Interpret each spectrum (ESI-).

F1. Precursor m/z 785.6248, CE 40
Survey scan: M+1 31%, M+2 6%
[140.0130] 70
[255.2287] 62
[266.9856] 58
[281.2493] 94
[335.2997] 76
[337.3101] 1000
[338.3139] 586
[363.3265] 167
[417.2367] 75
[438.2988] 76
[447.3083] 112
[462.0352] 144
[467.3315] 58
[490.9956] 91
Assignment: [M-H]- of PE O-40:2, C45H88NO7P. What was isolated is the M+1 isotope of that ion. Retention 15.4 min.

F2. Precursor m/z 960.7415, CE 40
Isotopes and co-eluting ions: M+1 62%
[205.1911] 169
[212.8245] 103
[244.9829] 63
[303.2321] 1000 <C20H31O2->
[311.1676] 120 <C23H21N-•>
[465.0146] 149
[590.9890] 60
[595.0006] 75
[612.0148] 53
[682.0322] 59
[728.9878] 92
[854.8749] 50
[881.0320] 50
[960.7502] 69 <C57H103NO8P- precursor>
Assignment: A weak lead: PE 52:5, C57H104NO8P, [M-H]-. Retention 15.9 min.

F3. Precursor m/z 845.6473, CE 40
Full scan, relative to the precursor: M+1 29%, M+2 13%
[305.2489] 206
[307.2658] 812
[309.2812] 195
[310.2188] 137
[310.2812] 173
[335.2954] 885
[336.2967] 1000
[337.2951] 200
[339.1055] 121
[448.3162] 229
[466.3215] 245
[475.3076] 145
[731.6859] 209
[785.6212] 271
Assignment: The ion is C47H91NO9P-. What was isolated is the M+1 isotope of that ion. Retention 15.3 min.

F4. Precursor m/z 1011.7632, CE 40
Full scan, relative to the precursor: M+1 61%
[152.9948] 69 <C3H6O5P->
[253.2172] 220 <C16H29O2->
[254.2105] 86
[255.2345] 115
[281.2486] 1000 <C18H33O2->
[283.2680] 72
[398.0053] 66
[417.2369] 133
[507.0293] 59
[673.4849] 59
[862.7933] 51
[929.0293] 61
[1011.7632] 268 <C58H108O11P- precursor>
Assignment: C58H108O11P-; most likely C58H109O11P as [M-H]-. No structure assigned. Likely class: Glycerophospholipids. Retention 16.2 min.
Structure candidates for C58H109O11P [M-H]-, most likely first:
CCCCCCC=CCCCCCCCC(=O)OCC(COP(=O)(O)OCC(CO)OC(=O)CCCCCCCCCCCCCCCCC)OC(=O)CCCCCCCC=CCCCCCCCC, p=0.14
CCCCCCC=CCCCCCCCC(=O)OC(CO)COP(=O)(O)OCC(COC(=O)CCCCCCCCCCCCCCCCC)OC(=O)CCCCCCCC=CCCCCCCCC, p=0.11
CCCCCCC=CCCCCCCCC(=O)OCC(COP(=O)(O)OCC(CO)OC(=O)CCCCCCCC=CCCCCCC)OC(=O)CCCCCCCCCCCCCCCCCCC, p=0.09
CCCCCCC=CCCCCCCCC(=O)OCC(COP(=O)(O)OCC(CO)OC(=O)CCCCCCCCCCCCC)OC(=O)CCCCCCCCCCCC=CCCCCCCCC, p=0.05
CCCC=CCC=CCCCCCCCC(=O)OC(CO)COP(=O)(O)OCC(COC(=O)CCCCCCCCCCCCCCCCC)OC(=O)CCCCCCCCCCCCCCCCC, p=0.04
not listed, p=0.57

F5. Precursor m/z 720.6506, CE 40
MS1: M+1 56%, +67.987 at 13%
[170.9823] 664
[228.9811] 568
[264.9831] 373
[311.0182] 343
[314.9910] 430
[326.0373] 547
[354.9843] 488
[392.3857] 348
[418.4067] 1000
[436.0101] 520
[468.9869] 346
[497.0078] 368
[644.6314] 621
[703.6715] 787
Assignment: Ion formula probably C45H86NO5-. Some main peaks are unassigned, so the spectrum may be mixed. Retention 15.9 min.

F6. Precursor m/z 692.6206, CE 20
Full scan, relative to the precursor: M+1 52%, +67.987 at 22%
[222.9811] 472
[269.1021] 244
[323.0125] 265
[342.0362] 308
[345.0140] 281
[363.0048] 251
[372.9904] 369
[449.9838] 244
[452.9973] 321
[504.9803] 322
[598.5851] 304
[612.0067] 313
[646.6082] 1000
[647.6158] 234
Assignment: Ion formula probably C43H82NO5-. This scan alone may not settle the call. Some main peaks are unassigned, so the spectrum may be mixed. Retention 15.7 min.

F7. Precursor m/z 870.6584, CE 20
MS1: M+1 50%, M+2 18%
[112.9845] 131
[114.0626] 82
[302.1651] 120
[305.2435] 242
[333.2777] 439 <C22H37O2->
[340.3221] 120 <C21H42NO2->
[361.3102] 151 <C24H41O2->
[419.2530] 85
[494.3558] 138
[707.0145] 135
[802.6118] 153 <C48H85NO6P->
[810.6342] 1000 <C47H89NO7P->
[811.6534] 192 <C48H92O7P->
[813.0305] 82
Assignment: Ion formula probably C49H93NO9P-. Retention 15.6 min.

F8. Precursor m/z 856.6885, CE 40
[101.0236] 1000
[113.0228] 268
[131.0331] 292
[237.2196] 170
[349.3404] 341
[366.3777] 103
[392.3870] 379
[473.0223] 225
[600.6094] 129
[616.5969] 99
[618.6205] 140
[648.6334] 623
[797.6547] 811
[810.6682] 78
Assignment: The ion is C49H94NO10-. This scan alone may not settle the call. Retention 15.6 min.

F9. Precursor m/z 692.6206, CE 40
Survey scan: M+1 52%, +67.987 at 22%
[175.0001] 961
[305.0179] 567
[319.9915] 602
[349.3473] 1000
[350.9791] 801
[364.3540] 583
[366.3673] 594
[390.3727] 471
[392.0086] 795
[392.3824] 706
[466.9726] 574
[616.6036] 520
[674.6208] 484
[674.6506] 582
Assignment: Ion formula probably C43H82NO5-. Some main peaks are unassigned, so the spectrum may be mixed. Retention 15.7 min.

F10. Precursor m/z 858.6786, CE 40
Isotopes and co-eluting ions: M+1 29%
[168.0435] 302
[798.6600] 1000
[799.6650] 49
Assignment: C48H94N2O8P-; most likely C47H93N2O6P as [M+HCOO]-. No structure assigned. Likely class: Sphingolipids. What was isolated is the M+1 isotope of that ion. Retention 15.2 min.

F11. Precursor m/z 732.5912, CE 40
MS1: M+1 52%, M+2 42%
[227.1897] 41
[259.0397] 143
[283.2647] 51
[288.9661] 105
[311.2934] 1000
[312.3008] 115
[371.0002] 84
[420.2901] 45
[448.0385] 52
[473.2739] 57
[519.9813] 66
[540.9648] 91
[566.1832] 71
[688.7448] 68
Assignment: Ion formula probably C41H83NO7P-. Retention 15.4 min.

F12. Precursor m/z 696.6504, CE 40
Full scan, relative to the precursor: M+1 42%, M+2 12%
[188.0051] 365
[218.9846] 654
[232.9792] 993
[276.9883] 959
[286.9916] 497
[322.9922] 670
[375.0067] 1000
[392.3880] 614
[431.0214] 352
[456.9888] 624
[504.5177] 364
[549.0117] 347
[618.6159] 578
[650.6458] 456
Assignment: Ion formula probably C43H86NO5-. Some main peaks are unassigned, so the spectrum may be mixed. Retention 16.2 min.

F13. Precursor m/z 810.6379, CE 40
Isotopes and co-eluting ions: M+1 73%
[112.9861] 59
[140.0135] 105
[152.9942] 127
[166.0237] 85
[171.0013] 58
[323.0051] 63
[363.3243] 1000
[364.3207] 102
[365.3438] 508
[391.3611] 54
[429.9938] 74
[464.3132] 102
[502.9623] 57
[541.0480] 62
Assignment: Ion formula probably C47H89NO7P-. This scan alone may not settle the call. Retention 15.9 min.

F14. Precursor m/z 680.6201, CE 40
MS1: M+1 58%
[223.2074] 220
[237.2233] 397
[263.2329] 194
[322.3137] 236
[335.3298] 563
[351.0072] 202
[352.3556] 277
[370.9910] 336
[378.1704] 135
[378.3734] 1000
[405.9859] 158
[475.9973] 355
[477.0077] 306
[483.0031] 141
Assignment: The ion is C42H82NO5-. Retention 15.7 min.

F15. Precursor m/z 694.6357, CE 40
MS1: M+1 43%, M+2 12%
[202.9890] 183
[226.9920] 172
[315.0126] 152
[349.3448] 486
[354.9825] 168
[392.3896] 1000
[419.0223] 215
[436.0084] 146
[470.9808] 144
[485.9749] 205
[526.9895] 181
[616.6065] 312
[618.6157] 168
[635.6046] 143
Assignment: The ion is C43H84NO5-. Retention 15.9 min.

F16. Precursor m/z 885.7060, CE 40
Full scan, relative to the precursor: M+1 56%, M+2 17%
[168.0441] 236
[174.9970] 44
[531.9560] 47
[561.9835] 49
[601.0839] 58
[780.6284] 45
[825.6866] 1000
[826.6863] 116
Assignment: Ion formula probably C50H98N2O8P-. Retention 16.0 min.

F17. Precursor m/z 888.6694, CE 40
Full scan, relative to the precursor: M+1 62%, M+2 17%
[168.0334] 60
[255.2319] 228 <C16H31O2->
[281.2521] 195
[283.2654] 309
[311.2918] 107
[337.3109] 1000 <C22H41O2->
[338.3135] 193
[365.3438] 190
[452.9986] 62
[550.9660] 70
[808.7755] 66
[827.7368] 67
[828.6476] 102 <C47H91NO8P->
[828.7025] 87
Assignment: Probably PC 40:1, C48H94NO8P, as [M+HCOO]-. Retention 16.0 min.

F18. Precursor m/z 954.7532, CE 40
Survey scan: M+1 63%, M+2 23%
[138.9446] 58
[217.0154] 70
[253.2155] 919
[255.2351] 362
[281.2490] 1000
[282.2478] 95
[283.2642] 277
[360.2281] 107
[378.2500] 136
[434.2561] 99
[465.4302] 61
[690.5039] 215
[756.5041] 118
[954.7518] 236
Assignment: Ion formula probably C55H105NO9P-. Retention 16.3 min.

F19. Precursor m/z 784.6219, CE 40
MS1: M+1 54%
[337.3113] 1000 <C22H41O2->
[338.3163] 118
[365.3463] 71
[487.9909] 41
Assignment: C45H87NO7P-; most likely C45H88NO7P as [M-H]-. No structure assigned. Likely class: Glycerophospholipids. Retention 15.9 min.

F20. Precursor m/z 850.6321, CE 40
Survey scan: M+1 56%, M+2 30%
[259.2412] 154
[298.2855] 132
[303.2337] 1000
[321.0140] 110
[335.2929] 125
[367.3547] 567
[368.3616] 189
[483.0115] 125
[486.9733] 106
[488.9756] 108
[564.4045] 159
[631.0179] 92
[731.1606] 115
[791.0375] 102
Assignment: The ion is C49H89NO8P-. Retention 15.5 min.

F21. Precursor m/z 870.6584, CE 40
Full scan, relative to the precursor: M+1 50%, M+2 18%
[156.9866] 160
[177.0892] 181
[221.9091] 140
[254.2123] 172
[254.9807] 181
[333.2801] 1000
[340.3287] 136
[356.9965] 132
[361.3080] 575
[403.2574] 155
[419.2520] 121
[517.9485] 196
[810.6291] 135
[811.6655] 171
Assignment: A weak lead: PC O-40:3, C48H92NO7P, [M+HCOO]-. Retention 15.6 min.

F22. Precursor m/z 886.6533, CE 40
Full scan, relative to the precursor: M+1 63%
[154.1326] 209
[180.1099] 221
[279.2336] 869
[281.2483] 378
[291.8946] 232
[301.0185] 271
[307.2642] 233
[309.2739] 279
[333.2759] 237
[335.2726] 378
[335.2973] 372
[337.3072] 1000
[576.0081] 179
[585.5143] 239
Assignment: The ion is C49H93NO10P-. This scan alone may not settle the call. Retention 15.7 min.

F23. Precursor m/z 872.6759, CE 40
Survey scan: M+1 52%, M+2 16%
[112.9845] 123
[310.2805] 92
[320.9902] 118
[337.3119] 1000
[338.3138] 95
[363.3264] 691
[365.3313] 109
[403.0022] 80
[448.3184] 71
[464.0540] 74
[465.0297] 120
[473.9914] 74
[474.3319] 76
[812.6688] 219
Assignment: Ion formula probably C49H95NO9P-. Retention 15.9 min.

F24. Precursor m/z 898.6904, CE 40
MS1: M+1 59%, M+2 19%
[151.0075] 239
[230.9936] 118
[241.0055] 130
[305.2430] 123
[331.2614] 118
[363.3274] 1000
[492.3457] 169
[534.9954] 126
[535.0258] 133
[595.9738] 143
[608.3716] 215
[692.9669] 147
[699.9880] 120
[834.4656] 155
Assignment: Ion formula probably C51H97NO9P-. Retention 16.1 min.

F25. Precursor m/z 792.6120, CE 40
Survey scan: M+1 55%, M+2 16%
[112.9992] 116
[128.9938] 89
[255.2319] 1000 <C16H31O2->
[256.2363] 145
[283.2656] 285
[377.2456] 136 <C19H38O5P->
[383.2520] 110
[467.0006] 69
[476.3468] 151
[494.3592] 84 <C25H53NO6P->
[508.0238] 76
[511.9958] 116
[715.7211] 71
[732.5803] 143
Assignment: Ion formula probably C43H87NO9P-. Likely class: Glycerophospholipids. Retention 15.4 min.

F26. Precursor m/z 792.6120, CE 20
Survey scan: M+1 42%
[255.2341] 484
[256.2325] 71
[281.2484] 118 <C18H33O2->
[283.2634] 124 <C18H35O2->
[409.1871] 115
[453.9836] 79
[495.3645] 79
[525.0250] 108
[579.0386] 84
[713.0084] 100
[732.5029] 81
[732.5884] 1000 <C41H83NO7P->
[733.5919] 200
[734.7151] 109
Assignment: A weak lead: PE O-36:0, C41H84NO7P, [M+CH3COO]-. Retention 15.7 min.

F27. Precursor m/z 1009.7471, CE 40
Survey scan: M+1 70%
[253.0439] 79
[253.2171] 651 <C16H29O2->
[254.2147] 68
[281.2477] 1000 <C18H33O2->
[359.0095] 59
[417.2379] 58
[435.2406] 84
[456.9872] 52
[516.8774] 50
[581.0486] 53
[584.9686] 76
[702.9976] 112
[761.0529] 53
[1009.7471] 143 <C58H106O11P- precursor>
Assignment: Ion formula probably C58H106O11P-. Likely class: Glycerophospholipids. Retention 15.8 min.
Structure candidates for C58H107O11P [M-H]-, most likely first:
CCCCCCC=CCCCCCCCC(=O)OC(CO)COP(=O)(O)OCC(COC(=O)CCCCCCCC=CCCCCCCCC)OC(=O)CCCCCCCC=CCCCCCCCC, p=0.10
CCCCCCC=CCCCCCCCC(=O)OCC(COP(=O)(O)OCC(CO)OC(=O)CCCCCCCC=CCCCCCCCC)OC(=O)CCCCCCCC=CCCCCCCCC, p=0.09
CCCC=CCC=CCCCCCCCC(=O)OC(CO)COP(=O)(O)OCC(COC(=O)CCCCCCCC=CCCCCCC)OC(=O)CCCCCCCCCCCCCCCCCCC, p=0.04
CCCCCC=CCC=CCCCCCCCCCCCC(=O)OC(COC(=O)CCCCCCCC=CCCCCCC)COP(=O)(O)OCC(CO)OC(=O)CCCCCCCCCCCCC, p=0.03
not listed, p=0.74

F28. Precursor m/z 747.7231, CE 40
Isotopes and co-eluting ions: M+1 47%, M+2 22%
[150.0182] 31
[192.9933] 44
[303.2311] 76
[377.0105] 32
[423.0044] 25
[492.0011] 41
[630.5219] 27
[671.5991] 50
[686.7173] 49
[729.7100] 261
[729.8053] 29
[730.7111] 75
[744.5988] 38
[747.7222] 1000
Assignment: Ion formula probably C49H95O4-. Retention 15.6 min.

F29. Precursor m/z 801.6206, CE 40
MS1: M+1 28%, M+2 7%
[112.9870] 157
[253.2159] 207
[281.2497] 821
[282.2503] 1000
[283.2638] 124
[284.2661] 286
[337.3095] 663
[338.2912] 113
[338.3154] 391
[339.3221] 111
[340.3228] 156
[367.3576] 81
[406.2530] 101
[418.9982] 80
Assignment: The ion is C45H87NO8P-. What was isolated is the M+1 isotope of that ion. Retention 15.6 min.

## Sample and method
Instrument: Agilent 6560 Ion Mobility
Sample metadata: run type: pooled QC; method: negative mode, DDA, reversed phase lipidomics; chromatography: Reversed phase; Thermo Hypersil GOLD aQ (100 x 2.1mm,1.9um); material: Kidney
Title: Hypertonic stress promotes intracellular lipid accumulation via glutamine anaplerosis
